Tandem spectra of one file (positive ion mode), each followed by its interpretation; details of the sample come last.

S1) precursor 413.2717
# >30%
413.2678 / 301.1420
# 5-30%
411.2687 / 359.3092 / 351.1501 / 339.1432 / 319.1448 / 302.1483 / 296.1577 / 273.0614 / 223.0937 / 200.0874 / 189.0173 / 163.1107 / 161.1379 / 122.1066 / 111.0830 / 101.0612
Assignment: [M+Na]+ of C24H38O4; a weak lead is Dioctyl Phthalate, CCCCCCCCOC(=O)c1ccccc1C(=O)OCCCCCCCC or something close to it. A better scan would help confirm this. Estimated probability 0.51. RT = 12.9 min.
Chance of each structure for C24H38O4 [M+Na]+: 0.32 Dioctyl Phthalate, CCCCCCCCOC(=O)c1ccccc1C(=O)OCCCCCCCC; 0.21 Diisooctyl phthalate, CC(C)CCCCCOC(=O)c1ccccc1C(=O)OCCCCCC(C)C; 0.04 CCCCCCC(C)OC(=O)c1ccccc1C(=O)OC(C)CCCCCC; 0.43 not listed
Peak formulas, by exact mass: 413.2678: C24H38NaO4+ precursor; 301.1420: C16H22NaO4+ (C8H16 lost); 223.0937: C10H16NaO4+ (C14H22 lost); 101.0612: C5H9O2+

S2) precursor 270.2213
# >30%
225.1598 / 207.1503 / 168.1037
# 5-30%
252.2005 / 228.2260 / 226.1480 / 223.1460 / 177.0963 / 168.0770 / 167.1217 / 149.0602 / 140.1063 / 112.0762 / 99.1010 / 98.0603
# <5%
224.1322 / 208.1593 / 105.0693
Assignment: C14H28N3O2+; most likely C14H27N3O2 as [M+H]+. No structure assigned. Estimated probability 0.85. RT = 12.3 min.
Peak formulas, by exact mass: 225.1598: C12H21N2O2+ (C2H7N lost); 207.1503: C12H19N2O+ (C2H9NO lost); 168.1037: C9H14NO2+ (C5H14N2 lost); 140.1063: C8H14NO+ (C6H14N2O lost); 112.0762: C6H10NO+ (C8H18N2O lost); 105.0693: C8H9+ (C6H19N3O2 lost); 98.0603: C5H8NO+ (C9H20N2O lost)

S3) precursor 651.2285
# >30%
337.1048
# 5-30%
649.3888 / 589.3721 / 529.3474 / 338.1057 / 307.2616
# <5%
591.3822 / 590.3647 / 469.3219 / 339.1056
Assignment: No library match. No confident formula. RT = 12.2 min

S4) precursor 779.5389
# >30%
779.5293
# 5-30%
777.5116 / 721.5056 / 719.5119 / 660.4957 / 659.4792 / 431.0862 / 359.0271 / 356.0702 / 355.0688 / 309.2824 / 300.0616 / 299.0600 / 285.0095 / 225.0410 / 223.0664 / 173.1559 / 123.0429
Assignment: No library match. No confident formula. Precursor loses C2H4O2 to 719.5119. RT = 12.9 min

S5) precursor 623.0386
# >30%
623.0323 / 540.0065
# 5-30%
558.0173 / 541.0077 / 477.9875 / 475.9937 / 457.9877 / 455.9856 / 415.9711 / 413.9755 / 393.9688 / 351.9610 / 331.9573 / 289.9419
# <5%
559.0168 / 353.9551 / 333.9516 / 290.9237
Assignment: Likely inorganic or metal-containing ion. A better scan would help confirm this. Estimated probability 0.68. RT = 15.1 min

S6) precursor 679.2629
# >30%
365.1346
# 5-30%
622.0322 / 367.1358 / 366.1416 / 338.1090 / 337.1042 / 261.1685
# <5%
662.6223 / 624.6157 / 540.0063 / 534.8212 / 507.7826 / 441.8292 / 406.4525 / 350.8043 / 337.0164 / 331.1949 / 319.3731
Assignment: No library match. Tentative formulas, best first: C33H43O15+, score 0.27. RT = 15.2 min

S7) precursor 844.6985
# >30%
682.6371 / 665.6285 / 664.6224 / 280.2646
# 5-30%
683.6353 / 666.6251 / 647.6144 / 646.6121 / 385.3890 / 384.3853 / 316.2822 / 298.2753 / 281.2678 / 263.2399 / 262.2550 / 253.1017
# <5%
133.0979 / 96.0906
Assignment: C48H94NO10+; most likely C48H93NO10 as [M+H]+. No structure assigned. A better scan would help confirm this. Estimated probability 0.72. RT = 19.3 min.
Peak formulas, by exact mass: 683.6353: C46H83O3+ (C2H11NO7 lost); 682.6371: C42H84NO5+ (C6H10O5 lost); 664.6224: C42H82NO4+ (C6H12O6 lost); 647.6144: C46H79O+ (C2H15NO9 lost); 646.6121: C42H80NO3+ (C6H14O7 lost); 384.3853: C24H50NO2+; 316.2822: C18H38NO3+; 298.2753: C18H36NO2+; 280.2646: C18H34NO+; 263.2399: C18H31O+; 262.2550: C18H32N+; 253.1017: C20H13+

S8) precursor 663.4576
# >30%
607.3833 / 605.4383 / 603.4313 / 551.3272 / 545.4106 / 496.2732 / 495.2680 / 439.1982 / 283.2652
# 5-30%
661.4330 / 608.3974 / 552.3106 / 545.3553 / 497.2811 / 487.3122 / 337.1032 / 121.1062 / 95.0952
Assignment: C42H64O4P+; most likely C42H63O4P as [M+H]+. No structure assigned. RT = 12.8 min

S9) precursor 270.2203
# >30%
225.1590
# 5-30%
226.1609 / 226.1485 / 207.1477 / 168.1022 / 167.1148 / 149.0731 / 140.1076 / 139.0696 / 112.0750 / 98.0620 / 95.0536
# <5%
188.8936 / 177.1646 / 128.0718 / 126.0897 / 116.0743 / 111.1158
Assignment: Best ion formula, uncertain: C14H28N3O2+. Estimated probability 0.74. RT = 19.8 min.
Peak formulas, by exact mass: 225.1590: C12H21N2O2+ (C2H7N lost); 207.1477: C12H19N2O+ (C2H9NO lost); 168.1022: C9H14NO2+ (C5H14N2 lost); 140.1076: C8H14NO+ (C6H14N2O lost); 128.0718: C6H10NO2+ (C8H18N2 lost); 126.0897: C7H12NO+ (C7H16N2O lost); 112.0750: C6H10NO+ (C8H18N2O lost); 111.1158: C8H15+ (C6H13N3O2 lost)

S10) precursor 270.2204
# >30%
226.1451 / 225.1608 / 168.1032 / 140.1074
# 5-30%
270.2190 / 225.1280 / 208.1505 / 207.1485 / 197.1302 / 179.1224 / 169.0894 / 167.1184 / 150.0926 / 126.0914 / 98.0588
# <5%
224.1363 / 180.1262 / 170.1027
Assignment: Best ion formula, uncertain: C14H28N3O2+. Estimated probability 0.86. RT = 12.8 min.
Peak formulas, by exact mass: 270.2190: C14H28N3O2+ precursor; 225.1608: C12H21N2O2+ (C2H7N lost); 207.1485: C12H19N2O+ (C2H9NO lost); 197.1302: C10H17N2O2+ (C4H11N lost); 168.1032: C9H14NO2+ (C5H14N2 lost); 167.1184: C9H15N2O+ (C5H13NO lost); 140.1074: C8H14NO+ (C6H14N2O lost); 126.0914: C7H12NO+ (C7H16N2O lost); 98.0588: C5H8NO+ (C9H20N2O lost)

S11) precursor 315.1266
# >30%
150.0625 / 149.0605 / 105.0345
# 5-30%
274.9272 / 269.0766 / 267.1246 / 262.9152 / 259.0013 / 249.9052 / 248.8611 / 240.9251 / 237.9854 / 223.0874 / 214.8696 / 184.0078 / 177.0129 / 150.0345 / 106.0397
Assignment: Likely Diethylene glycol dibenzoate, O=C(OCCOCCOC(=O)c1ccccc1)c1ccccc1 or a close isomer (C18H18O5, [M+H]+). Estimated probability 0.85. RT = 14.7 min.
Chance of each structure for C18H18O5 [M+H]+: 0.42 Diethylene glycol dibenzoate, O=C(OCCOCCOC(=O)c1ccccc1)c1ccccc1; 0.58 not listed
Peak formulas, by exact mass: 149.0605: C9H9O2+ (C9H10O3 lost); 105.0345: C7H5O+

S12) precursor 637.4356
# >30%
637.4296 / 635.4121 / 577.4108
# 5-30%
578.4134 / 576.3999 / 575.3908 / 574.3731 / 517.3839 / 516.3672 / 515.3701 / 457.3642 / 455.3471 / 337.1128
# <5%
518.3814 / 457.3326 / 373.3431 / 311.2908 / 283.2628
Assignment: Best ion formula, uncertain: C34H62NaO9+. Estimated probability 0.69. RT = 12.1 min.
Peak formulas, by exact mass: 637.4296: C34H62NaO9+ precursor; 457.3642: C28H50NaO3+ (C6H12O6 lost); 457.3326: C27H46NaO4+ (C7H16O5 lost); 455.3471: C28H48NaO3+ (C6H14O6 lost); 311.2908: C20H39O2+; 283.2628: C18H35O2+

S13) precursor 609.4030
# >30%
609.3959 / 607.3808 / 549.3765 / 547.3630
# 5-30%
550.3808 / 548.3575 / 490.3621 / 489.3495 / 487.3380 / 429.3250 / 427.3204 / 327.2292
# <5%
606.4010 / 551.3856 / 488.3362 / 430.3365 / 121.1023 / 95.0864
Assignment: Best ion formula, uncertain: C32H58NaO9+. Estimated probability 0.53. RT = 11.8 min.
Peak formulas, by exact mass: 609.3959: C32H58NaO9+ precursor; 549.3765: C30H54NaO7+ (C2H4O2 lost); 489.3495: C28H50NaO5+ (C4H8O4 lost); 429.3250: C24H45O6+ (C8H13NaO3 lost); 427.3204: C26H44NaO3+ (C6H14O6 lost); 121.1023: C9H13+; 95.0864: C7H11+

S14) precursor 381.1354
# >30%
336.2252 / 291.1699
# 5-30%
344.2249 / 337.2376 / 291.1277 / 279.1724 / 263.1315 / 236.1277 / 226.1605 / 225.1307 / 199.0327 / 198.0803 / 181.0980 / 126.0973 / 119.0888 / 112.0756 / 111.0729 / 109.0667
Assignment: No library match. No confident formula. Fragments with one fitting formula: 109.0667 C7H9O+. RT = 13.1 min

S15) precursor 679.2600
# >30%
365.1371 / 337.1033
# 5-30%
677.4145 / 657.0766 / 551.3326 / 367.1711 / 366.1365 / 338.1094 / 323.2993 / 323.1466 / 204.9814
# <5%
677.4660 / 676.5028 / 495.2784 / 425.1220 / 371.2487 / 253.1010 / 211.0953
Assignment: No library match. Tentative formulas, best first: C33H43O15+, score 0.34. RT = 20.0 min

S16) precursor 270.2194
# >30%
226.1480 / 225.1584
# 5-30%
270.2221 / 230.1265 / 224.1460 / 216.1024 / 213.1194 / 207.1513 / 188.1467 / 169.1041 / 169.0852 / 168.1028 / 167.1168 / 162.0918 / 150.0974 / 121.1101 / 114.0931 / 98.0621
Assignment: C14H28N3O2+; most likely C14H27N3O2 as [M+H]+. No structure assigned. A better scan would help confirm this. Estimated probability 0.81. RT = 12.2 min.
Peak formulas, by exact mass: 225.1584: C12H21N2O2+ (C2H7N lost); 207.1513: C12H19N2O+ (C2H9NO lost); 168.1028: C9H14NO2+ (C5H14N2 lost); 167.1168: C9H15N2O+ (C5H13NO lost); 114.0931: C6H12NO+ (C8H16N2O lost)

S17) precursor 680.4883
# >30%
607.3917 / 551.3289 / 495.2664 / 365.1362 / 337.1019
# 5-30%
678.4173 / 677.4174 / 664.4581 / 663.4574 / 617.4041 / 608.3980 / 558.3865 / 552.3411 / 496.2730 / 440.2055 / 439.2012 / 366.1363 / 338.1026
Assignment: Best ion formula, uncertain: C42H67NO4P+. A better scan would help confirm this. Estimated probability 0.73. RT = 12.8 min.
Peak formulas, by exact mass: 663.4574: C42H64O4P+ (NH3 lost); 607.3917: C38H56O4P+ (C4H11N lost); 551.3289: C34H48O4P+ (C8H19N lost); 495.2664: C30H40O4P+ (C12H27N lost); 439.2012: C26H32O4P+

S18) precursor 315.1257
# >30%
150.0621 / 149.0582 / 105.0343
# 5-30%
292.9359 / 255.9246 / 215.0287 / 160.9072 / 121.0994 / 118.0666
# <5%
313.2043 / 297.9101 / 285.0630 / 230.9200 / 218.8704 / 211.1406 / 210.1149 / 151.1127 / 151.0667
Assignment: Likely Diethylene glycol dibenzoate, O=C(OCCOCCOC(=O)c1ccccc1)c1ccccc1 or a close isomer (C18H18O5, [M+H]+). Estimated probability 0.85. RT = 14.8 min.
Chance of each structure for C18H18O5 [M+H]+: 0.43 Diethylene glycol dibenzoate, O=C(OCCOCCOC(=O)c1ccccc1)c1ccccc1; 0.57 not listed
Peak formulas, by exact mass: 149.0582: C9H9O2+ (C9H10O3 lost); 121.0994: C9H13+ (C9H6O5 lost); 105.0343: C7H5O+

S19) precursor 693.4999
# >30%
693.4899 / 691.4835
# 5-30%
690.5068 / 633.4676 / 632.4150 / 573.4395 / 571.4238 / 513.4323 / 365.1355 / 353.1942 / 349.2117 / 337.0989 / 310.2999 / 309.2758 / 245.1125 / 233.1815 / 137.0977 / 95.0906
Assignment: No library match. No confident formula. Precursor loses C6H12O6 to 513.4323. Fragments with one fitting formula: 137.0977 C9H13O+. RT = 13.1 min

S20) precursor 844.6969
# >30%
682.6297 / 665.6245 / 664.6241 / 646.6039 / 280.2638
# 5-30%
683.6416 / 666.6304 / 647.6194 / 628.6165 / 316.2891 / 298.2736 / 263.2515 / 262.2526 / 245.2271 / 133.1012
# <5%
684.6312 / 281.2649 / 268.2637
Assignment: Best ion formula, uncertain: C48H94NO10+. A better scan would help confirm this. Estimated probability 0.69. RT = 19.2 min.
Peak formulas, by exact mass: 684.6312: C45H82NO3+ (C3H12O7 lost); 682.6297: C42H84NO5+ (C6H10O5 lost); 665.6245: C46H81O2+ (C2H13NO8 lost); 664.6241: C42H82NO4+ (C6H12O6 lost); 298.2736: C18H36NO2+; 280.2638: C18H34NO+; 268.2637: C17H34NO+; 262.2526: C18H32N+; 245.2271: C18H29+; 133.1012: C10H13+

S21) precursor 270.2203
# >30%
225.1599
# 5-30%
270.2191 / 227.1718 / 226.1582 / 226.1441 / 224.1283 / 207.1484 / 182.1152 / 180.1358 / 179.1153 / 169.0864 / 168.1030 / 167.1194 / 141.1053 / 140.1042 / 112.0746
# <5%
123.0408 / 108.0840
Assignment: Best ion formula, uncertain: C14H28N3O2+. A better scan would help confirm this. Estimated probability 0.83. RT = 13.6 min.
Peak formulas, by exact mass: 270.2191: C14H28N3O2+ precursor; 225.1599: C12H21N2O2+ (C2H7N lost); 207.1484: C12H19N2O+ (C2H9NO lost); 168.1030: C9H14NO2+ (C5H14N2 lost); 167.1194: C9H15N2O+ (C5H13NO lost); 112.0746: C6H10NO+ (C8H18N2O lost)

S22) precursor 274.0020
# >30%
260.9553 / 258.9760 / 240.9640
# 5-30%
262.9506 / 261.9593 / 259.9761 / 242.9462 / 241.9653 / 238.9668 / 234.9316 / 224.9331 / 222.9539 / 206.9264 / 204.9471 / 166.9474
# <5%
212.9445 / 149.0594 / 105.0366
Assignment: Likely inorganic or metal-containing ion. Estimated probability 0.80. RT = 18.0 min

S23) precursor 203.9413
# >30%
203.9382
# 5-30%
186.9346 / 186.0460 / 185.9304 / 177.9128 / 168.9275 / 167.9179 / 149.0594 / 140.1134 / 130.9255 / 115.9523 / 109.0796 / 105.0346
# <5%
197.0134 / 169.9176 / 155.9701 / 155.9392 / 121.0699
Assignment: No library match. No confident formula. Precursor loses H2O to 185.9304, CH4S to 155.9392. RT = 15.5 min

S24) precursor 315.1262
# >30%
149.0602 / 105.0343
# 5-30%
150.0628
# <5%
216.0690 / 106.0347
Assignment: Likely Diethylene glycol dibenzoate, O=C(OCCOCCOC(=O)c1ccccc1)c1ccccc1 or a close isomer (C18H18O5, [M+H]+). Estimated probability 0.88. RT = 17.5 min.
Chance of each structure for C18H18O5 [M+H]+: 0.42 Diethylene glycol dibenzoate, O=C(OCCOCCOC(=O)c1ccccc1)c1ccccc1; 0.58 not listed
Peak formulas, by exact mass: 149.0602: C9H9O2+ (C9H10O3 lost); 105.0343: C7H5O+

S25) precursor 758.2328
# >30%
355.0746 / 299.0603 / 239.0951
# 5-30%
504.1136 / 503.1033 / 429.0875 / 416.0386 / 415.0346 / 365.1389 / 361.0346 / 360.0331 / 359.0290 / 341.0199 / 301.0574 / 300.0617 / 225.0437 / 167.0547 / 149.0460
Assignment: Likely siloxane background ion. Estimated probability 0.95. RT = 13.0 min

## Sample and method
Study organism: Colostethus panamansis
Mass spectrometer: maXis
Medium: R2A broth
Setting: dorsal skin
Extract: ethyl acetate
Title: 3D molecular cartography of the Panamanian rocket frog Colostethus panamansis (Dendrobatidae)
